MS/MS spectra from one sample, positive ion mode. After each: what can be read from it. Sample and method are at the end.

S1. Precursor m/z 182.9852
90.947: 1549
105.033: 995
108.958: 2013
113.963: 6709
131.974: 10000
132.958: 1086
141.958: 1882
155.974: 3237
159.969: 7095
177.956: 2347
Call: Likely inorganic or metal-containing ion. Retention time: 5.5 min.

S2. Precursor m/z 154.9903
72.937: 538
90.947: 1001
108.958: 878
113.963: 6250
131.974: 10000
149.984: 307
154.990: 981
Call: Likely inorganic or metal-containing ion. Retention time: 5.7 min.

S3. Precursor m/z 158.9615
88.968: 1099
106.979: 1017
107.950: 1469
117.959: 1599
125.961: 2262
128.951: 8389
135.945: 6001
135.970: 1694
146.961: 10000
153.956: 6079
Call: Likely inorganic or metal-containing ion. Retention time: 6.3 min.

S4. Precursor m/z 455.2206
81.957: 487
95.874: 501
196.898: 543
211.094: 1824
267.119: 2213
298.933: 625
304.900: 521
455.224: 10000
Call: Best ion formula, uncertain: C21H36NaO9+. A better scan would help confirm this. Retention time: 6.8 min.
Peaks: m/z 211.094 C9H16NaO4+; m/z 267.119 C12H20NaO5+; m/z 455.224 C21H36NaO9+ (precursor)

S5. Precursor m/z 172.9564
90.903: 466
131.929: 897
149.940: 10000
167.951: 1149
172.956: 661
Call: Likely inorganic or metal-containing ion. Retention time: 6.9 min.

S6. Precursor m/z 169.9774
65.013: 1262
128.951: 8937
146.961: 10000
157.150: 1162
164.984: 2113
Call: Likely inorganic or metal-containing ion. A better scan would help confirm this. Retention time: 6.2 min.

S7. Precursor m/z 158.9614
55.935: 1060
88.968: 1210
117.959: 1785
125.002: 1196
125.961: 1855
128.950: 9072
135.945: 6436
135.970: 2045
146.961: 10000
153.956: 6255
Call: Likely inorganic or metal-containing ion. Retention time: 7.6 min.

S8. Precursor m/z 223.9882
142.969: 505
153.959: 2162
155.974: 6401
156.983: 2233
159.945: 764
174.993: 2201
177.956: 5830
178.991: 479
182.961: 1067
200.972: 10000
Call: Likely inorganic or metal-containing ion. Retention time: 8.4 min.

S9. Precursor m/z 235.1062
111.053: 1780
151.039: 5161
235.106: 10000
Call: Best ion formula, uncertain: C12H15N2O3+. A better scan would help confirm this. Retention time: 6.9 min.
Peaks: m/z 151.039 C8H7O3+; m/z 235.106 C12H15N2O3+ (precursor)

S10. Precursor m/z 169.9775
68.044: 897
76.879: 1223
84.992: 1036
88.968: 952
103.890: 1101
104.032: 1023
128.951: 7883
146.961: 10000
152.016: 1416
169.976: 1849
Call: Likely inorganic or metal-containing ion. Retention time: 7.4 min.

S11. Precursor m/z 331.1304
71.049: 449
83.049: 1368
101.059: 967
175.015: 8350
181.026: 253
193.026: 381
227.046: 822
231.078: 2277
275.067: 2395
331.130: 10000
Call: Best ion formula, uncertain: C15H24O6P+. Retention time: 8.4 min.
Ranked candidates for C15H23O6P [M+H]+: CCCCOP(=O)(OCC1(CO)COC1)Oc1ccccc1 (in silico) (15%); other (85%)
Peaks: m/z 71.049 C4H7O+; m/z 83.049 C5H7O+; m/z 101.059 C5H9O2+; m/z 175.015 C6H8O4P+; m/z 193.026 C6H10O5P+; m/z 227.046 C10H12O4P+; m/z 231.078 C10H16O4P+; m/z 275.067 C11H16O6P+; m/z 331.130 C15H24O6P+ (precursor)

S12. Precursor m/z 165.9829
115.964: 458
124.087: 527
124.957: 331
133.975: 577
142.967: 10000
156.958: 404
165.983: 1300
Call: Likely inorganic or metal-containing ion. Retention time: 8.4 min.

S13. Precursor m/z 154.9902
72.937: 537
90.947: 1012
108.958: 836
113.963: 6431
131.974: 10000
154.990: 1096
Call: Likely inorganic or metal-containing ion. Retention time: 7.9 min.

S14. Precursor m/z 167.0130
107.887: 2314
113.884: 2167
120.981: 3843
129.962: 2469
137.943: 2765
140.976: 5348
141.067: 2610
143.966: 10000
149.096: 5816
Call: Likely inorganic or metal-containing ion. A better scan would help confirm this. Retention time: 4.9 min.

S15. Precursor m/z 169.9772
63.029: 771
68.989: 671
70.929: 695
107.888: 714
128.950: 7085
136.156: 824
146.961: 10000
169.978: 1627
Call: Likely inorganic or metal-containing ion. A better scan would help confirm this. Retention time: 8.8 min.

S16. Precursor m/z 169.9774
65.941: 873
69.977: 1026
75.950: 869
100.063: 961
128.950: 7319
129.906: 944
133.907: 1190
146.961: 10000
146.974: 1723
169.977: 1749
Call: Likely inorganic or metal-containing ion. A better scan would help confirm this. Retention time: 5.7 min.

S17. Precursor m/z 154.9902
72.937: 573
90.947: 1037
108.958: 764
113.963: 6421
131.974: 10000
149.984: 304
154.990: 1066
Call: Likely inorganic or metal-containing ion. Retention time: 8.4 min.

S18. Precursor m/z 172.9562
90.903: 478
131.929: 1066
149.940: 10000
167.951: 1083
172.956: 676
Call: Likely inorganic or metal-containing ion. Retention time: 8.7 min.

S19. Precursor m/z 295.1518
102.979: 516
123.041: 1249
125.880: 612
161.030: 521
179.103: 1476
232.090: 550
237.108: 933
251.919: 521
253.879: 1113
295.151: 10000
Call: Best ion formula, uncertain: C14H24NaO5+. A better scan would help confirm this. Retention time: 5.8 min.

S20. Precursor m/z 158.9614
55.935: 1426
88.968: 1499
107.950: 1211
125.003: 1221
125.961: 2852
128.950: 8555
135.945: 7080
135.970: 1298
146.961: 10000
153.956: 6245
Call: Likely inorganic or metal-containing ion. Retention time: 5.6 min.

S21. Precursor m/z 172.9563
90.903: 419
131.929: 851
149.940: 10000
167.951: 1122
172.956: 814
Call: Likely inorganic or metal-containing ion. Retention time: 7.7 min.

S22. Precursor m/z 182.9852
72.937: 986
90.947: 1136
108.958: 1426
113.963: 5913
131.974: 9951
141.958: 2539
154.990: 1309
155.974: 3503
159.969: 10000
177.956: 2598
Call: Likely inorganic or metal-containing ion. Retention time: 8.1 min.

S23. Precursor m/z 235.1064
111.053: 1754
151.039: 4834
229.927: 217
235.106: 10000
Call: C12H15N2O3+; most likely C12H14N2O3 as [M+H]+. No structure assigned. A better scan would help confirm this. Retention time: 5.3 min.
Peaks: m/z 151.039 C8H7O3+; m/z 235.106 C12H15N2O3+ (precursor)

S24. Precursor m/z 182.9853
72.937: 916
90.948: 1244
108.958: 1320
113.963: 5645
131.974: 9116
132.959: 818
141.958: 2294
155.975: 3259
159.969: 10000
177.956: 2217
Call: Likely inorganic or metal-containing ion. Retention time: 6.3 min.

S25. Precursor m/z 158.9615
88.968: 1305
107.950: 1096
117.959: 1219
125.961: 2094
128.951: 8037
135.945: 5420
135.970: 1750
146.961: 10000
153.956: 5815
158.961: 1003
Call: Likely inorganic or metal-containing ion. Retention time: 7.1 min.

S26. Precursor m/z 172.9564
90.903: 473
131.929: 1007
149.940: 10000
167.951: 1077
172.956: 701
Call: Likely inorganic or metal-containing ion. Retention time: 6.0 min.

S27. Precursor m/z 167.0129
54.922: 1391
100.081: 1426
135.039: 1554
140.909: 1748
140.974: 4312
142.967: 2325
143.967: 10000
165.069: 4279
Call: Likely inorganic or metal-containing ion. Retention time: 8.1 min.

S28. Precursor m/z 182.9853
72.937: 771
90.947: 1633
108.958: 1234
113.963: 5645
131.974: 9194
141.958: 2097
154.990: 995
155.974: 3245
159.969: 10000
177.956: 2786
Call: Likely inorganic or metal-containing ion. Retention time: 7.2 min.

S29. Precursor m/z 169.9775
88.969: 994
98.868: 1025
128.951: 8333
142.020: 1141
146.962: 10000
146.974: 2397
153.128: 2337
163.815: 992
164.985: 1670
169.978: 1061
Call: Likely inorganic or metal-containing ion. Retention time: 5.0 min.

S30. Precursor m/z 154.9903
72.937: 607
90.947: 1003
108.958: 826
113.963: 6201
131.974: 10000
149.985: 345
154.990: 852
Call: Likely inorganic or metal-containing ion. Retention time: 6.6 min.

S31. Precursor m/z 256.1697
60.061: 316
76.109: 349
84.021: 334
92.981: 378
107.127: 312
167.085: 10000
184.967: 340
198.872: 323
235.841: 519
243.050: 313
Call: Best ion formula, uncertain: C17H22NO+. Class: Benzene and substituted derivatives. Retention time: 6.2 min.
Peaks: m/z 167.085 C13H11+

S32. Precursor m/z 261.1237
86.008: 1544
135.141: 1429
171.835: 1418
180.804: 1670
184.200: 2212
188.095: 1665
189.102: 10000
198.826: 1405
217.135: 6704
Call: Neutral losses: CO2 to 217.135. Tentative formulas, best first: C14H17N2O3+ 0.74; C12H22O4P+ 0.15. Top candidate: [M+H]+ of C14H16N2O3. Under C14H17N2O3+: fragment formulas: 217.135 C13H17N2O+, 189.102 C11H13N2O+. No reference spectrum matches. Retention time: 7.5 min.

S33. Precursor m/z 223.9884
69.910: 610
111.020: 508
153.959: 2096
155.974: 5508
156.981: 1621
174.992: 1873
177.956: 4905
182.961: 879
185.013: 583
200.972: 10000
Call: Likely inorganic or metal-containing ion. Retention time: 6.8 min.

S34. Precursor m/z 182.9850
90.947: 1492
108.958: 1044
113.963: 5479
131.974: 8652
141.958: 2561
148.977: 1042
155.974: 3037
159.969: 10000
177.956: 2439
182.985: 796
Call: Likely inorganic or metal-containing ion. Retention time: 8.8 min.

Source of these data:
Acquired on: LTQ Orbitrap Elite
Run type: blank
Data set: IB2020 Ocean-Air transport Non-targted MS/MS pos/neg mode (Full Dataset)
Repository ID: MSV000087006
